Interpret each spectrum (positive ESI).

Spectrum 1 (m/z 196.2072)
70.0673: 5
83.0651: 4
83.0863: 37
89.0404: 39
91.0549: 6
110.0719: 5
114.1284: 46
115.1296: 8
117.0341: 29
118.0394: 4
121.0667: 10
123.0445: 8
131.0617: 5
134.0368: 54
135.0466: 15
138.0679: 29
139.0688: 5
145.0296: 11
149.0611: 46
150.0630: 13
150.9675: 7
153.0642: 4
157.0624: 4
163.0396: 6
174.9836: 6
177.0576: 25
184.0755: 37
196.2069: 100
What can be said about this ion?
Small ions: 114.1284 C7H16N+, 83.0863 C6H11+. Formula: undetermined. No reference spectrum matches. tR 177 s.

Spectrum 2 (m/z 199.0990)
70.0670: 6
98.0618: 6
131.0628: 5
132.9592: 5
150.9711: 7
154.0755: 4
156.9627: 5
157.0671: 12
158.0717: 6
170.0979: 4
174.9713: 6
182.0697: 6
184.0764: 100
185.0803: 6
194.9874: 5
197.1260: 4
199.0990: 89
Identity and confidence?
Candidate ion formulas, none certain: C11H11N4+ (score 0.81, explains 27%). If right, neutral C11H10N4, [M+H]+. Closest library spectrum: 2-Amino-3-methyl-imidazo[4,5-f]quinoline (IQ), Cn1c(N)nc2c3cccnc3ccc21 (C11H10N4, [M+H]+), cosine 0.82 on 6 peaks; too weak to name it. tR 190 s.

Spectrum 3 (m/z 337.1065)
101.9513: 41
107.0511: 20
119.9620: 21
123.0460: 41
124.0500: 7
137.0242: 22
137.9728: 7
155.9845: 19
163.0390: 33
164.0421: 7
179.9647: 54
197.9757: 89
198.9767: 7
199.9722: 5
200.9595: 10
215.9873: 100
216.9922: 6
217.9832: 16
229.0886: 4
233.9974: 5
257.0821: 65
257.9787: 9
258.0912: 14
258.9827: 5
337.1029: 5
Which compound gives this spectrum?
Small ions: 123.0460 C7H7O2+, 107.0511 C7H7O+. Formula: undetermined. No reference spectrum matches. tR 203 s.

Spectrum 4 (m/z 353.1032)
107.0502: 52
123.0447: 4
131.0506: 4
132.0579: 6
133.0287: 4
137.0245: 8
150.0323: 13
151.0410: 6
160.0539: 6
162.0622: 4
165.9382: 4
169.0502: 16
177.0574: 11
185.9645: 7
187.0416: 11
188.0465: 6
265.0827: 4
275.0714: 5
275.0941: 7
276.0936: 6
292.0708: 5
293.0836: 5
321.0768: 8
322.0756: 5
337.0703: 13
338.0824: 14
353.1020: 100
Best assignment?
Tentative composition C20H17O6+. Estimated probability 0.52. tR 221 s.
Fragment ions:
353.1020: C20H17O6+ precursor
338.0824: C19H14O6+•
321.0768: C19H13O5+ (CH4O lost)
293.0836: C18H13O4+ (C2H4O2 lost)
275.0714: C18H11O3+ (C2H6O3 lost)
187.0416: C11H7O3+
177.0574: C10H9O3+
169.0502: C8H9O4+
160.0539: C10H8O2+•
151.0410: C8H7O3+
150.0323: C8H6O3+•
137.0245: C7H5O3+
133.0287: C8H5O2+
132.0579: C9H8O+•
131.0506: C9H7O+
123.0447: C7H7O2+
107.0502: C7H7O+

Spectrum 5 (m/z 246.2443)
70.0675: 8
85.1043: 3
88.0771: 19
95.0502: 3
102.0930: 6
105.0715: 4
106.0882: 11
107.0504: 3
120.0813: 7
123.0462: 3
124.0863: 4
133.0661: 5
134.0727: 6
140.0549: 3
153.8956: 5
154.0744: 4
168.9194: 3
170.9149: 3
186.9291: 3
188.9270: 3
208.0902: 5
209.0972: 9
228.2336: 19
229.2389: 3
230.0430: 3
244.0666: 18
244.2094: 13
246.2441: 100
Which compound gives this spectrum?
Ion formula C14H32NO2+; adduct and structure open. tR 224 s.

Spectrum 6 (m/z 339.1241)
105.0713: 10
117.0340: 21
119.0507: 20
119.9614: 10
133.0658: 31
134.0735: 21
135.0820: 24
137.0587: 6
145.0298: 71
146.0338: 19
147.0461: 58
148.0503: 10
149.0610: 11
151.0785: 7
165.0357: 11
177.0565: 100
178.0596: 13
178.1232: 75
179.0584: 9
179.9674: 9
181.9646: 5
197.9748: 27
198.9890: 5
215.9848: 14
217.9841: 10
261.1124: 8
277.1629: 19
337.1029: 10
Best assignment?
Small ions: 105.0713 C8H9+. Candidate ion formulas, none certain: C12H23N2O7S+ (score 0.12, explains 80%). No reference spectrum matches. tR 225 s.

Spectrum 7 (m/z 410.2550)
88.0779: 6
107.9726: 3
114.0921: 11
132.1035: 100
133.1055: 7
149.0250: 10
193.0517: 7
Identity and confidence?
Candidate ion formulas, none certain: C22H36NO6+ (score 0.50, explains 75%). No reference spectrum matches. tR 247 s.

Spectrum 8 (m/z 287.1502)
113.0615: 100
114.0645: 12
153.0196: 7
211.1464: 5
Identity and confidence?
Tentatively C=C(C)C(=O)OCCOCCOCCOC(=O)C(=C)C (C14H22O6, [M+H]+). Estimated probability 0.57. tR 252 s.
Candidates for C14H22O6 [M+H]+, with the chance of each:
C=C(C)C(=O)OCCOCCOCCOC(=O)C(=C)C: 0.57
not listed: 0.43
Fragment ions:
153.0196: C7H5O4+
113.0615: C6H9O2+

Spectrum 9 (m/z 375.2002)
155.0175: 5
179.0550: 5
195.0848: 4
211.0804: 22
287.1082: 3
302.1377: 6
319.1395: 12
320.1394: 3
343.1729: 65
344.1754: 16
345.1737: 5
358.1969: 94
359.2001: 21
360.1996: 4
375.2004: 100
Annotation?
Tentative composition C22H31O3S+. Estimated probability 0.67. tR 275 s.
Candidates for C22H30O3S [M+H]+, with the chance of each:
Cc1cc(S(=O)c2cc(C)c(O)c(C(C)(C)C)c2)cc(C(C)(C)C)c1O: 0.24
Cc1cc(O)c(C(C)(C)C)cc1S(=O)c1cc(C(C)(C)C)c(O)cc1C: 0.23
Cc1cc(O)cc(C(C)(C)C)c1S(=O)c1c(C)cc(O)cc1C(C)(C)C: 0.04
not listed: 0.49
Fragment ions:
375.2004: C22H31O3S+ precursor
358.1969: C22H30O2S+•
343.1729: C21H27O2S+ (CH4O lost)
319.1395: C18H23O3S+ (C4H8 lost)
211.0804: C11H15O2S+
195.0848: C11H15OS+
179.0550: C10H11OS+
155.0175: C7H7O2S+

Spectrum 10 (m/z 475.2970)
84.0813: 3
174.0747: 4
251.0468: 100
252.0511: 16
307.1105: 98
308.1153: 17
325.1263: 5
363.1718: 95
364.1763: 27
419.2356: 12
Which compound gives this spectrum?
Ion formula C28H44O4P+; adduct and structure open. This scan alone may not settle the call. tR 311 s.

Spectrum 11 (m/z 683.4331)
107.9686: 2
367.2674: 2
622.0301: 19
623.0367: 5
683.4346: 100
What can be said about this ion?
Tentative composition C35H64NaO11+. Another ion of the same compound would help confirm this. tR 320 s.

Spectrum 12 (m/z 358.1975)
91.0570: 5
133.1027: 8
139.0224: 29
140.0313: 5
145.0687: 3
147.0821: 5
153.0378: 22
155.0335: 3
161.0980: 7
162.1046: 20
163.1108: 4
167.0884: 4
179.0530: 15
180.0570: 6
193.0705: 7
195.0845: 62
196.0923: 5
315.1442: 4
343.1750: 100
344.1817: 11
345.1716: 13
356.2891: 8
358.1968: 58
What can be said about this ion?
Tentative composition C20H28N3OS+. Estimated probability 0.73. tR 330 s.
Fragment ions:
358.1968: C20H28N3OS+ precursor
344.1817: C19H26N3OS+ (CH2 lost)
343.1750: C19H25N3OS+•
196.0923: C9H14N3S+
195.0845: C11H15OS+
193.0705: C11H13OS+
179.0530: C10H11OS+
162.1046: C9H12N3+
161.0980: C11H13O+
153.0378: C8H9OS+
147.0821: C10H11O+
139.0224: C7H7OS+
133.1027: C10H13+

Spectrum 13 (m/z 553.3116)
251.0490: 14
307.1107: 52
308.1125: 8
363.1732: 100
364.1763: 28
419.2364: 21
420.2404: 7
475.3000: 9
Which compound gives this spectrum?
Candidate ion formulas, none certain: C32H45N2O4S+ (score 0.08, explains 88%). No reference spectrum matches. tR 342 s.

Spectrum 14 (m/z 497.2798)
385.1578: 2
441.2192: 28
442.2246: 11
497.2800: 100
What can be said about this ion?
Ion C28H43NaO4P+, likely [M+Na]+ of C28H43O4P; structure open. Likely class: Organic phosphoric acids and derivatives. Another ion of the same compound would help confirm this. Estimated probability 0.84. tR 343 s.
Fragment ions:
497.2800: C28H43NaO4P+ precursor
441.2192: C24H35NaO4P+ (C4H8 lost)
385.1578: C20H27NaO4P+

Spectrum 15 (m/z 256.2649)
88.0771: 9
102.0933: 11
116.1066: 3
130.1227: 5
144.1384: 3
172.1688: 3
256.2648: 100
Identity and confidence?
[M+H]+ of C16H33NO; probably Palmitamide, CCCCCCCCCCCCCCCC(N)=O or a near isomer. Likely class: Fatty Acyls. Estimated probability 0.75. tR 350 s.
Candidates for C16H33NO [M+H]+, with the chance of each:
Palmitamide, CCCCCCCCCCCCCCCC(N)=O: 0.75
not listed: 0.25
Fragment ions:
256.2648: C16H34NO+ precursor
144.1384: C8H18NO+
130.1227: C7H16NO+
102.0933: C5H12NO+
88.0771: C4H10NO+

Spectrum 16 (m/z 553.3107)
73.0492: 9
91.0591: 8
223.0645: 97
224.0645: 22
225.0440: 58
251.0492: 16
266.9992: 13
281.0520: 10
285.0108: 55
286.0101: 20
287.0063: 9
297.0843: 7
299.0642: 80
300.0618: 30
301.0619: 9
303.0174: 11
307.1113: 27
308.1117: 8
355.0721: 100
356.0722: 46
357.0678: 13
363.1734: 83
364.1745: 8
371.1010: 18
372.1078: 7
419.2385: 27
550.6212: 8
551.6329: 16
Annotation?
Reads as siloxane background ion. Estimated probability 0.95. tR 370 s.

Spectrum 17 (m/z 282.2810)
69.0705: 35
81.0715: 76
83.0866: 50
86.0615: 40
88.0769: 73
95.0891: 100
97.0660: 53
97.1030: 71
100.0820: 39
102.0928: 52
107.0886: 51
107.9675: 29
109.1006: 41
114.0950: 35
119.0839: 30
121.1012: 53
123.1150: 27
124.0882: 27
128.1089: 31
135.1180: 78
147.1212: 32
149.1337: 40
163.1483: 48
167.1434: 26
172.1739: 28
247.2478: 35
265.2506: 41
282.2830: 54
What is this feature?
Ion formula C18H36NO+; adduct and structure open. Estimated probability 0.99. tR 386 s.
Fragment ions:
282.2830: C18H36NO+ precursor
167.1434: C11H19O+
149.1337: C11H17+
135.1180: C10H15+
128.1089: C7H14NO+
121.1012: C9H13+
102.0928: C5H12NO+
97.1030: C7H13+
97.0660: C6H9O+
88.0769: C4H10NO+
86.0615: C4H8NO+
83.0866: C6H11+
81.0715: C6H9+
69.0705: C5H9+

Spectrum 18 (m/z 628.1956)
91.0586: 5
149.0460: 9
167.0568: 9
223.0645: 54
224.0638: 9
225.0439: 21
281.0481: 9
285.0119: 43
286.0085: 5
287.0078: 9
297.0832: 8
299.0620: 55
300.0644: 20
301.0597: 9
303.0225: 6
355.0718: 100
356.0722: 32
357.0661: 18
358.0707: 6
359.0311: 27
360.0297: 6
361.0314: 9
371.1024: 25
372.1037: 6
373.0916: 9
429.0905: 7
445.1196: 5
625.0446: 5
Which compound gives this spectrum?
Reads as siloxane background ion. Estimated probability 0.95. tR 391 s.

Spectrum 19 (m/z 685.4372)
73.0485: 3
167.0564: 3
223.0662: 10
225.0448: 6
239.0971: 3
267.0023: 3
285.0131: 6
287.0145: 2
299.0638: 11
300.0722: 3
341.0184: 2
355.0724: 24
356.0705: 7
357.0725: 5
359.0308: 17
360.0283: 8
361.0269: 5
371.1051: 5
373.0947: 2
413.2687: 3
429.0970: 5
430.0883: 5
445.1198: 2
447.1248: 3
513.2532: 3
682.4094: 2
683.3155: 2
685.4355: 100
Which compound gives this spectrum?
Reads as siloxane background ion. Estimated probability 0.95. tR 411 s.

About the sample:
Acquired on: impact HD
Sample metadata: run type: standard; material: mixture of 33 dietary reference standards
Data set: Mixture of 33 substrates commonly found in diet - Stability test
MassIVE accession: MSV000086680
